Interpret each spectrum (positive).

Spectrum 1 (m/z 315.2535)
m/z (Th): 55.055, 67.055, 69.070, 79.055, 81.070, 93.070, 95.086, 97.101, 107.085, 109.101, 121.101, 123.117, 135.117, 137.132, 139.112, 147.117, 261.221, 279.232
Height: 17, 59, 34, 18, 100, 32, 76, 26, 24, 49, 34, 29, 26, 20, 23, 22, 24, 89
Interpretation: A weak lead: FA 18:1;O2, C18H34O4, [M+H]+. Confidence 0.54. Observed at 624 s.
Peaks: 279.232 = C18H31O2+ (loss of 2 H2O); 261.221 = C18H29O+ (loss of 3 H2O); 147.117 = C11H15+; 139.112 = C9H15O+; 137.132 = C10H17+; 135.117 = C10H15+; 123.117 = C9H15+; 121.101 = C9H13+; 109.101 = C8H13+; 107.085 = C8H11+; 97.101 = C7H13+; 95.086 = C7H11+; 93.070 = C7H9+; 81.070 = C6H9+; 79.055 = C6H7+; 69.070 = C5H9+; 67.055 = C5H7+; 55.055 = C4H7+

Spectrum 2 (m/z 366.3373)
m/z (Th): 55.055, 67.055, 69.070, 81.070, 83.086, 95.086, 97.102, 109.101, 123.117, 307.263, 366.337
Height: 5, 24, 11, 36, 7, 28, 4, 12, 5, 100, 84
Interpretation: A weak lead: FA 18:2 ester of choline, C23H44NO2, [M]+. Confidence 0.65. Observed at 624 s.
Peaks: 366.337 = C23H44NO2+ precursor; 307.263 = C20H35O2+ (loss of C3H9N); 123.117 = C9H15+; 109.101 = C8H13+; 97.102 = C7H13+; 95.086 = C7H11+; 83.086 = C6H11+; 81.070 = C6H9+; 69.070 = C5H9+; 67.055 = C5H7+; 55.055 = C4H7+

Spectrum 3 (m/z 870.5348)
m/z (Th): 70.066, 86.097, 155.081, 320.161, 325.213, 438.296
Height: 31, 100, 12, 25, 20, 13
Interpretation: Best ion formula, uncertain: C45H72N7O10+. Confidence 0.78. Observed at 644 s.
Peaks: 438.296 = C23H40N3O5+; 325.213 = C17H29N2O4+; 320.161 = C16H22N3O4+; 155.081 = C7H11N2O2+; 86.097 = C5H12N+; 70.066 = C4H8N+

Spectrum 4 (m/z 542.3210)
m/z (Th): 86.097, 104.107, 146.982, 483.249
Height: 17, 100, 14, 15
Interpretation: Ion C26H50NNaO7P+, likely [M+Na]+ of C26H50NO7P; structure open. Confidence 0.97. Observed at 644 s.
Peaks: 483.249 = C23H41NaO7P+ (loss of C3H9N); 146.982 = C2H5NaO4P+; 104.107 = C5H14NO+; 86.097 = C5H12N+

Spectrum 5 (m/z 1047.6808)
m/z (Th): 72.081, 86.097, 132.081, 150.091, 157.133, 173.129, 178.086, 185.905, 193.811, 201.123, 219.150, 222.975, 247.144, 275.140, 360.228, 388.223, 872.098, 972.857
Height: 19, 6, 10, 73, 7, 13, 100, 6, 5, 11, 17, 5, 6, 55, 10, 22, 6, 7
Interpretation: By mass alone: 173.129 C8H17N2O2+, 157.133 C8H17N2O+, 150.091 C9H12NO+, 132.081 C9H10N+, 86.097 C5H12N+, 72.081 C4H10N+. Observed at 645 s.

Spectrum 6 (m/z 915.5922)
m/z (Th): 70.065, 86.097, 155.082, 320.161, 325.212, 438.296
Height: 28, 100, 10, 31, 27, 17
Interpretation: By mass alone: 155.082 C7H11N2O2+, 86.097 C5H12N+, 70.065 C4H8N+. Possible markers: 86.097 (leucine or isoleucine immonium), 70.065 (proline immonium). Observed at 647 s.

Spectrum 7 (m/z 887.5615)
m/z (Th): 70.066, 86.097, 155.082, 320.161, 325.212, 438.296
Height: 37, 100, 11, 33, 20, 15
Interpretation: Best ion formula, uncertain: C45H75N8O10+. This ion alone may not settle the call. Confidence 0.70. Observed at 647 s.
Peaks: 438.296 = C23H40N3O5+; 325.212 = C17H29N2O4+; 320.161 = C16H22N3O4+; 155.082 = C7H11N2O2+; 86.097 = C5H12N+; 70.066 = C4H8N+

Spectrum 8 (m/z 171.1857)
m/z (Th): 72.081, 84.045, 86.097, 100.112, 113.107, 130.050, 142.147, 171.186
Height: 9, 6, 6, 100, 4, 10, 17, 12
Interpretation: Ion C10H23N2+, likely [M+H]+ of C10H22N2; structure open. Confidence 0.81. Observed at 654 s.
Peaks: 171.186 = C10H23N2+ precursor; 113.107 = C6H13N2+ (loss of C4H10); 100.112 = C6H14N+ (loss of C4H9N); 86.097 = C5H12N+ (loss of C5H11N); 72.081 = C4H10N+ (loss of C6H13N)

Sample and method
Organism: Paenibacillus alvei
Acquired on: Q Exactive
Preparation in this study: Cultures in spent coffee grounds extracted with methanol-water; reverse-phase C18 LC-MS/MS on a Q Exactive in positive ion mode.
Extract: methanol-water 1:1
Material: spent coffee grounds
Treatment: inoculated with Paenibacillus
Time: 4 days
Method: C18 positive mode Q Exactive
Title: Paenibacillus in spent coffee grounds
